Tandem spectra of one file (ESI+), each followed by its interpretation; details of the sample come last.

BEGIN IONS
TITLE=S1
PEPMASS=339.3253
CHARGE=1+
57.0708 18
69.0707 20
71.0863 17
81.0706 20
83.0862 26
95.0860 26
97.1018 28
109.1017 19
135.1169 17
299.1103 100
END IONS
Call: By mass alone: 109.1017 C8H13+, 97.1018 C7H13+, 95.0860 C7H11+, 83.0862 C6H11+, 81.0706 C6H9+, 71.0863 C5H11+, 69.0707 C5H9+, 57.0708 C4H9+. Formula: undetermined. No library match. Eluted at 3299 s.

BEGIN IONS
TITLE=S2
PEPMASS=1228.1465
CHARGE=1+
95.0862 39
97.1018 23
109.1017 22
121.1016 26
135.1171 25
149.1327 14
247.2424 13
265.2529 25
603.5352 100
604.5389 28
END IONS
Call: By mass alone: 121.1016 C9H13+, 109.1017 C8H13+, 97.1018 C7H13+, 95.0862 C7H11+. Formula: undetermined. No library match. Eluted at 3302 s.

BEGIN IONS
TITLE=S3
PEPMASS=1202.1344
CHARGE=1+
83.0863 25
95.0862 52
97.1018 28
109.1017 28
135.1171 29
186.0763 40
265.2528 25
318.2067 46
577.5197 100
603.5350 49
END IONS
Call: By mass alone: 109.1017 C8H13+, 97.1018 C7H13+, 95.0862 C7H11+, 83.0863 C6H11+. Formula: undetermined. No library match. Eluted at 3304 s.

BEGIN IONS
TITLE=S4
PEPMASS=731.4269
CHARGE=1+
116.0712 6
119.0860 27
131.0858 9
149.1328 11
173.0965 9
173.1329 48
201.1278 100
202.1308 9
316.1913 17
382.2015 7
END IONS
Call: By mass alone: 131.0858 C10H11+, 119.0860 C9H11+, 116.0712 C5H10NO2+. Formula: undetermined. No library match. Eluted at 3310 s.

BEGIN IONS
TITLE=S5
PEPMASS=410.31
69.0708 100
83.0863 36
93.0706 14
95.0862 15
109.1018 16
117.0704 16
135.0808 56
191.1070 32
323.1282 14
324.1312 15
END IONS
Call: By mass alone: 135.0808 C9H11O+, 117.0704 C9H9+, 109.1018 C8H13+, 95.0862 C7H11+, 93.0706 C7H9+, 83.0863 C6H11+, 69.0708 C5H9+. Formula: undetermined. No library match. Eluted at 3310 s.

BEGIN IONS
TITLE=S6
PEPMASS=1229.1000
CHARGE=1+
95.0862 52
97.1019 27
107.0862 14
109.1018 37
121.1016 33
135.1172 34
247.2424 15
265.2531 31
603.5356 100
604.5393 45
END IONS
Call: By mass alone: 121.1016 C9H13+, 109.1018 C8H13+, 107.0862 C8H11+, 97.1019 C7H13+, 95.0862 C7H11+. Formula: undetermined. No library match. Eluted at 3311 s.

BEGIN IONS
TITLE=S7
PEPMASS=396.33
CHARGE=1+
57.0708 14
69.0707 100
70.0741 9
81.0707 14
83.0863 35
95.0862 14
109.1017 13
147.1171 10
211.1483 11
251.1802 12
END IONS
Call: By mass alone: 147.1171 C11H15+, 109.1017 C8H13+, 95.0862 C7H11+, 83.0863 C6H11+, 81.0707 C6H9+, 69.0707 C5H9+, 57.0708 C4H9+. Formula: undetermined. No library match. Eluted at 3316 s.

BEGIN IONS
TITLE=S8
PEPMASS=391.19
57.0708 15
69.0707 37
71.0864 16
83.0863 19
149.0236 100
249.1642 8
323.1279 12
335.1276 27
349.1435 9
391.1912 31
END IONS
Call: By mass alone: 83.0863 C6H11+, 71.0864 C5H11+, 69.0707 C5H9+, 57.0708 C4H9+. Formula: undetermined. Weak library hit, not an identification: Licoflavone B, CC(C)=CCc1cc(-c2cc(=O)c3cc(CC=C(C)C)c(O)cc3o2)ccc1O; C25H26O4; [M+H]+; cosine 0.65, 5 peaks. Eluted at 3323 s.

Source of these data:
Organism or sample type: Aspergillus aculeatus
Mass spectrometer: Q Exactive
Data set: FAC-MS A terreus
Tags: FAC-MS
Repository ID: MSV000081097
